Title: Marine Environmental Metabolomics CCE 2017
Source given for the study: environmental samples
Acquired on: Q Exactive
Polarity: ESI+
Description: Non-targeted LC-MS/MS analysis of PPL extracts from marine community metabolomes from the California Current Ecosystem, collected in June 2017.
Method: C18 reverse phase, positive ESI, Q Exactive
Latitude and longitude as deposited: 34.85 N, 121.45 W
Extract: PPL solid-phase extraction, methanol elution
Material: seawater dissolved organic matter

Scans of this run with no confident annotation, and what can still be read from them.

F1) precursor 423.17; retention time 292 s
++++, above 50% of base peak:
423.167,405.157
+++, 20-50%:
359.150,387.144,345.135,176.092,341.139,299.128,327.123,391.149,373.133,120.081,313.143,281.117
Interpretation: Probably not a sample metabolite as such: calcium adduct ion, CaC17H34NO6Cl+.

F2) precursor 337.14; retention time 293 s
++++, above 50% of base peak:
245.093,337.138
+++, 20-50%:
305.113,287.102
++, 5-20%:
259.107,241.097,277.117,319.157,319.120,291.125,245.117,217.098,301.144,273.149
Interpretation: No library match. No confident formula.

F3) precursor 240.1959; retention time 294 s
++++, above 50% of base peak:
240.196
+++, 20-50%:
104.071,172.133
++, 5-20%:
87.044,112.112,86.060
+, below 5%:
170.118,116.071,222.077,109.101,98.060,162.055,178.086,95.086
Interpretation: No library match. No confident formula. By mass alone: 172.133 C9H18NO2+, 170.118 C9H16NO2+, 116.071 C5H10NO2+, 112.112 C7H14N+, 109.101 C8H13+, 104.071 C4H10NO2+, 98.060 C5H8NO+, 87.044 C4H7O2+, 86.060 C4H8NO+.

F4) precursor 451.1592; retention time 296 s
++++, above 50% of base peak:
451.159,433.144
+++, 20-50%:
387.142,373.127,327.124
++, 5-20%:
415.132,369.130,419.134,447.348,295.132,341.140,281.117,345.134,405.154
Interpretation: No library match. No confident formula.

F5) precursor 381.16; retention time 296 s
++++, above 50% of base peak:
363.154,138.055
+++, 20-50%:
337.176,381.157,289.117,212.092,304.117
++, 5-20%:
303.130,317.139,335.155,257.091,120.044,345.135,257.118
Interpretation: Probably not a sample metabolite as such: calcium adduct ion, CaC13H31N3O5S+. This scan alone may not settle the call.

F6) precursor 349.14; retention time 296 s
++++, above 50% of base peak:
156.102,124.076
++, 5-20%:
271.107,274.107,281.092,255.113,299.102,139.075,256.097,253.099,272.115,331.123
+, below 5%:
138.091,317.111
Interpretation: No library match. No confident formula. By mass alone: 156.102 C8H14NO2+, 124.076 C7H10NO+.

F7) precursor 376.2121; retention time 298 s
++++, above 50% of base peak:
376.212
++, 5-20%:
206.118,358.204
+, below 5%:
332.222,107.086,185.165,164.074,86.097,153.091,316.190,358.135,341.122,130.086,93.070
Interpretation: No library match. No confident formula. By mass alone: 130.086 C6H12NO2+, 107.086 C8H11+, 93.070 C7H9+, 86.097 C5H12N+.

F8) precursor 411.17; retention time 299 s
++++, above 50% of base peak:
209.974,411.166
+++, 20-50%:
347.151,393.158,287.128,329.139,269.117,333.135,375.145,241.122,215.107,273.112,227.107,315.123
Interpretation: Probably not a sample metabolite as such: calcium adduct ion, CaC16H34NO6Cl+.

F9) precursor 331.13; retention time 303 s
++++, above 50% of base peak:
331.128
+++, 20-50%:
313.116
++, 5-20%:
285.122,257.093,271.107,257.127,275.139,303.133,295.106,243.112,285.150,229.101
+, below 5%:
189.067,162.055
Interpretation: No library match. No confident formula.

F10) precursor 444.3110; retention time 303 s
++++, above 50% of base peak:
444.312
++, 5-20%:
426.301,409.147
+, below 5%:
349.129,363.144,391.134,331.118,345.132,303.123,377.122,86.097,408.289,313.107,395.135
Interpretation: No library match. No confident formula. By mass alone: 86.097 C5H12N+.

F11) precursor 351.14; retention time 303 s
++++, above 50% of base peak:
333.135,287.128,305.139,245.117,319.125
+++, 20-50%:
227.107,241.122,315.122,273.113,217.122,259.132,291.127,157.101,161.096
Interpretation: Probably not a sample metabolite as such: calcium adduct ion, CaC18H28O2Cl+.

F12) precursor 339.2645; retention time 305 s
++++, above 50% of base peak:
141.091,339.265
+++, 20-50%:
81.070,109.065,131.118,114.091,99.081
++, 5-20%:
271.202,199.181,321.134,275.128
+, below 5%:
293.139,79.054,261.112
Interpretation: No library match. No confident formula. By mass alone: 141.091 C8H13O2+, 131.118 C6H15N2O+, 114.091 C6H12NO+, 109.065 C7H9O+, 99.081 C6H11O+, 81.070 C6H9+.

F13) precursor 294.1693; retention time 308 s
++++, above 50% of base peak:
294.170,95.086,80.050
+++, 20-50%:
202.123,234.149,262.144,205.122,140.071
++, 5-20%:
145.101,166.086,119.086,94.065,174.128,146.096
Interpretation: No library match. No confident formula. By mass alone: 174.128 C12H16N+, 146.096 C10H12N+, 140.071 C7H10NO2+, 119.086 C9H11+, 95.086 C7H11+, 94.065 C6H8N+, 80.050 C5H6N+.

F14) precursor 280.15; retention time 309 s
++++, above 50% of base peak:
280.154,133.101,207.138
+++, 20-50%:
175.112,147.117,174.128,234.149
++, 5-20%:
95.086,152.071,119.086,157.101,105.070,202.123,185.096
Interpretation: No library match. No confident formula. By mass alone: 95.086 C7H11+.

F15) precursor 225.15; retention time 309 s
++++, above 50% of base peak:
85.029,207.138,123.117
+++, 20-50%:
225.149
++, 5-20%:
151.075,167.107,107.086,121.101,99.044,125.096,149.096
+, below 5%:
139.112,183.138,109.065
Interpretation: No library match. No confident formula. By mass alone: 149.096 C10H13O+, 125.096 C8H13O+, 123.117 C9H15+, 121.101 C9H13+, 107.086 C8H11+, 99.044 C5H7O2+, 85.029 C4H5O2+.

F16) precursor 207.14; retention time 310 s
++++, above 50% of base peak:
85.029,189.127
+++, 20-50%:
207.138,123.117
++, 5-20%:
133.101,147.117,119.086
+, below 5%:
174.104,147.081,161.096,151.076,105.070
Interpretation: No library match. No confident formula. By mass alone: 147.117 C11H15+, 133.101 C10H13+, 119.086 C9H11+, 85.029 C4H5O2+.

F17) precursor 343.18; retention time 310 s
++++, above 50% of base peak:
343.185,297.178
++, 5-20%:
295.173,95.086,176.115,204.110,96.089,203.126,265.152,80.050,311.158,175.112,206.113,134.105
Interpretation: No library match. No confident formula. By mass alone: 95.086 C7H11+, 80.050 C5H6N+.

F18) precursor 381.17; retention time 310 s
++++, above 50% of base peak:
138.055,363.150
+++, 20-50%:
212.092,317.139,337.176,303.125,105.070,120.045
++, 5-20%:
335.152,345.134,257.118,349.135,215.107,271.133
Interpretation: Probably not a sample metabolite as such: calcium adduct ion, CaC17H29N2O5+.

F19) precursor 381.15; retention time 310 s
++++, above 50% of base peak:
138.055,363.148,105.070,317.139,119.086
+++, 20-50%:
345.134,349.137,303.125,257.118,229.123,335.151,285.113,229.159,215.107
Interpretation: Probably not a sample metabolite as such: calcium adduct ion, CaC14H31NO6S+.

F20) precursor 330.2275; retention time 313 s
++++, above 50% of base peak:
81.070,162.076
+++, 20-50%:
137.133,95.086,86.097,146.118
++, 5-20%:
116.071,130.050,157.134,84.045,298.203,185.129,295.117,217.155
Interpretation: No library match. No confident formula. By mass alone: 162.076 C6H12NO4+, 157.134 C8H17N2O+, 146.118 C7H16NO2+, 137.133 C10H17+, 130.050 C5H8NO3+, 116.071 C5H10NO2+, 95.086 C7H11+, 86.097 C5H12N+, 84.045 C4H6NO+, 81.070 C6H9+.

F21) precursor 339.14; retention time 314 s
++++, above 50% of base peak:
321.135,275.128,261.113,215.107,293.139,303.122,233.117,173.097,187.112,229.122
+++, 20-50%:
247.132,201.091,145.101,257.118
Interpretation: Probably not a sample metabolite as such: calcium adduct ion, CaC17H28O2Cl+.

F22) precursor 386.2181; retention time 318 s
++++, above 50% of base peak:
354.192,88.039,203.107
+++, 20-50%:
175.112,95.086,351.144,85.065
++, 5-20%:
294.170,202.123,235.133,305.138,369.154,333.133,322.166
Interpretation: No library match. No confident formula. By mass alone: 95.086 C7H11+, 88.039 C3H6NO2+, 85.065 C5H9O+.

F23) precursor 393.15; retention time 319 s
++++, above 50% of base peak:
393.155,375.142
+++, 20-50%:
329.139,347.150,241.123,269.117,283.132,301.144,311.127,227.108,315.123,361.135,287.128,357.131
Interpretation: Probably not a sample metabolite as such: calcium adduct ion, CaC15H31NO6S+.

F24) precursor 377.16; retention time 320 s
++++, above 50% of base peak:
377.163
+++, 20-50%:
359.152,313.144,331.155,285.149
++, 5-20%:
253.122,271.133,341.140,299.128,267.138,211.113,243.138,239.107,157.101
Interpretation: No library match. No confident formula.

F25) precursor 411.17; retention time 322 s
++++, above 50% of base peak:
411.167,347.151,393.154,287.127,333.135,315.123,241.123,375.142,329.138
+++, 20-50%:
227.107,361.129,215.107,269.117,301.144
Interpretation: Probably not a sample metabolite as such: calcium adduct ion, CaC16H34NO6Cl+.

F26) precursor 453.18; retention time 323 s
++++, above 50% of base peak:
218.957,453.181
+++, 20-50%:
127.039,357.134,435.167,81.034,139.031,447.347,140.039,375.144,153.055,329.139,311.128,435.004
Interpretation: Probably not a sample metabolite as such: calcium adduct ion, CaC18H36NO7Cl+.

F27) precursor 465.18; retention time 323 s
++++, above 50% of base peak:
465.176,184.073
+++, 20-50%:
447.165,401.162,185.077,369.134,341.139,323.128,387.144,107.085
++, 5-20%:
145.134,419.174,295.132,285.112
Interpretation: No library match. No confident formula. By mass alone: 145.134 C7H17N2O+, 107.085 C8H11+.

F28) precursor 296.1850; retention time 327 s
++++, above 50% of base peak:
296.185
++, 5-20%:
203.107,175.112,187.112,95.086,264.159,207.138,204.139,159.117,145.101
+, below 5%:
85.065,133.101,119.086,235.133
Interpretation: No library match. No confident formula. By mass alone: 159.117 C12H15+, 133.101 C10H13+, 119.086 C9H11+, 95.086 C7H11+, 85.065 C5H9O+.

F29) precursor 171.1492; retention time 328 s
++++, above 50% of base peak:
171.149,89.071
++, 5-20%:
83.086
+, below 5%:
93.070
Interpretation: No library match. No confident formula. By mass alone: 89.071 C3H9N2O+, 83.086 C6H11+.
